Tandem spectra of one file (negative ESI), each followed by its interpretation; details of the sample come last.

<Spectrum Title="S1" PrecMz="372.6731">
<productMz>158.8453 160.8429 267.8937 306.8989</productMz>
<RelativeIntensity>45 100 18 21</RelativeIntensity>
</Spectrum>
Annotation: Likely inorganic or metal-containing ion. Elutes at 5.1 min.

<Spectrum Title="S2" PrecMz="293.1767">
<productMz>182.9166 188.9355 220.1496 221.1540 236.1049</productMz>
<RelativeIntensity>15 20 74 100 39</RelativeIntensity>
<annotation>"" "" "" "C14H21O2- (loss of C3H4O2)" "C13H16O4-•"</annotation>
</Spectrum>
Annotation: Likely formula C17H26O4 ([M-H]-, ion C17H25O4-). Class: Prenol lipids. A better scan would help confirm this. Elutes at 5.3 min.
Ranked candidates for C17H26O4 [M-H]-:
- 6-Gingerol, CCCCCC(O)CC(=O)CCc1ccc(O)c(OC)c1: 27%
- Embelin, CCCCCCCC=CCCc1c(O)c(O)cc(O)c1O: 5%
- not listed: 68%

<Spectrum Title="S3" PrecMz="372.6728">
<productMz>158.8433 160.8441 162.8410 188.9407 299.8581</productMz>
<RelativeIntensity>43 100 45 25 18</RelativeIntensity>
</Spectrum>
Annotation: Likely inorganic or metal-containing ion. A better scan would help confirm this. Elutes at 5.3 min.

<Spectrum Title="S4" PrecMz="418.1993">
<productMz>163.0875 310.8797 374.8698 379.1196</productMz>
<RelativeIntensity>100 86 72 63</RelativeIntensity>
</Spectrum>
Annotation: Ion formula probably C22H24N7O2-. Much of the strong signal is not assigned to this ion. Elutes at 5.2 min.

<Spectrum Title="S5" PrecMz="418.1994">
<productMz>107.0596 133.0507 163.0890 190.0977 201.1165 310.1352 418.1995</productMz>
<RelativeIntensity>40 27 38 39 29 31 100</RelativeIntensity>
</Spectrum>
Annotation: Ion formula probably C22H24N7O2-. A better scan would help confirm this. Elutes at 5.3 min.

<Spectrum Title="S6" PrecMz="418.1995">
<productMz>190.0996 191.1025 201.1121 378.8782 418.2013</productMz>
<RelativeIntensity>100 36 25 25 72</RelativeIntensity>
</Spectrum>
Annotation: Ion formula probably C22H24N7O2-. Elutes at 5.3 min.
Ranked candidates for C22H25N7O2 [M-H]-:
- Cn1cc(-c2[nH]c3cc(NC(=O)C(N)C4CCCCC4)cc4c3c2C=NNC4=O)cn1: 31%
- not listed: 69%

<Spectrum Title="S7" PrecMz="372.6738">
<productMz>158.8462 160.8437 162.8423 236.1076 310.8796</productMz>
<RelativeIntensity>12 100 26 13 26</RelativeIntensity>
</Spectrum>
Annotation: Likely inorganic or metal-containing ion. A better scan would help confirm this. Elutes at 5.1 min.

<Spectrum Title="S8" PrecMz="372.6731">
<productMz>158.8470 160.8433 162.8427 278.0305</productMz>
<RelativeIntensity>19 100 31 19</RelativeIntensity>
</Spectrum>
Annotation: Likely inorganic or metal-containing ion. A better scan would help confirm this. Elutes at 5.1 min.

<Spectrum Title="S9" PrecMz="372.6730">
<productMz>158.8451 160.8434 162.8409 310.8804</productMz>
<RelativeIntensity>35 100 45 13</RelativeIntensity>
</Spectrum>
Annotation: Likely inorganic or metal-containing ion. A better scan would help confirm this. Elutes at 5.2 min.

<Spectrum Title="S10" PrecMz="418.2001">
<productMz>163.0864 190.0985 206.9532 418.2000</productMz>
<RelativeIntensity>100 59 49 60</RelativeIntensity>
<annotation>"C7H9N5-•" "C10H12N3O-" "" "C22H24N7O2- precursor"</annotation>
</Spectrum>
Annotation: Ion formula probably C22H24N7O2-. Elutes at 5.2 min.
Ranked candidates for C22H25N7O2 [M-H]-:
- Cn1cc(-c2[nH]c3cc(NC(=O)C(N)C4CCCCC4)cc4c3c2C=NNC4=O)cn1: 30%
- not listed: 70%

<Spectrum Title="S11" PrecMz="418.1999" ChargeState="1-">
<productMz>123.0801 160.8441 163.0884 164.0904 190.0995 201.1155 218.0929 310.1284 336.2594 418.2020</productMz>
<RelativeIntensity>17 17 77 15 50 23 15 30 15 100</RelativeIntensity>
<annotation>"C6H9N3-•" "" "C9H11N2O-" "" "C10H12N3O-" "C11H13N4-" "C11H12N3O2-" "" "" "C22H24N7O2- precursor"</annotation>
</Spectrum>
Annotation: Likely formula C22H25N7O2 ([M-H]-, ion C22H24N7O2-). Elutes at 5.4 min.

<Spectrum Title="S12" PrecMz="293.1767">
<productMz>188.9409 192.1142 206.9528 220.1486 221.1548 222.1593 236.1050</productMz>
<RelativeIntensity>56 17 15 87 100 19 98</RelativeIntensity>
<annotation>"" "" "" "" "C14H21O2- (loss of C3H4O2)" "" "C13H16O4-•"</annotation>
</Spectrum>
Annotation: Likely formula C17H26O4 ([M-H]-, ion C17H25O4-). Class: Prenol lipids. A better scan would help confirm this. Elutes at 5.3 min.
Ranked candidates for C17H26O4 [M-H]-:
- 6-Gingerol, CCCCCC(O)CC(=O)CCc1ccc(O)c(OC)c1: 27%
- Embelin, CCCCCCCC=CCCc1c(O)c(O)cc(O)c1O: 5%
- not listed: 68%

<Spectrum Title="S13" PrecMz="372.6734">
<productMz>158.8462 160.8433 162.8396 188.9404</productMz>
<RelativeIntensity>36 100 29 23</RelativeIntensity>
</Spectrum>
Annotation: Likely inorganic or metal-containing ion. A better scan would help confirm this. Elutes at 5.3 min.

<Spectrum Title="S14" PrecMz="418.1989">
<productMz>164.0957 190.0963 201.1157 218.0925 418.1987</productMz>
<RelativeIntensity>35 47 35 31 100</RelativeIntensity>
<annotation>"C9H12N2O-•" "" "C13H15NO-•" "C9H10N6O-•" "C22H24N7O2- precursor"</annotation>
</Spectrum>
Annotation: Likely formula C22H25N7O2 ([M-H]-, ion C22H24N7O2-). A better scan would help confirm this. Elutes at 5.3 min.
Ranked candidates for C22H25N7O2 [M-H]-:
- Cc1n[nH]c(C)c1Cc1c(C(=O)N2CCC(c3ccnc4ccnn34)CC2)noc1C: 13%
- Cn1cc(-c2[nH]c3cc(NC(=O)C(N)C4CCCCC4)cc4c3c2C=NNC4=O)cn1: 6%
- not listed: 81%

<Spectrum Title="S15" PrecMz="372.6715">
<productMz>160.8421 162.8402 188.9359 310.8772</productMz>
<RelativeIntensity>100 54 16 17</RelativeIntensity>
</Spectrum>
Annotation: Likely inorganic or metal-containing ion. A better scan would help confirm this. Elutes at 5.2 min.

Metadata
Organism: Asparagopsis taxiformis
Acquired on: Bruker timsTOF
Study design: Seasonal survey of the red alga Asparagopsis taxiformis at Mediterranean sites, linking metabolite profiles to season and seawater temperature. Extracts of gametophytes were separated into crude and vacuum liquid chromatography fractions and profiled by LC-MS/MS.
Sampling year: 2021
Time: Winter
Material: gametophyte thalli
This injection: month: 12; fractiontype: D'
Data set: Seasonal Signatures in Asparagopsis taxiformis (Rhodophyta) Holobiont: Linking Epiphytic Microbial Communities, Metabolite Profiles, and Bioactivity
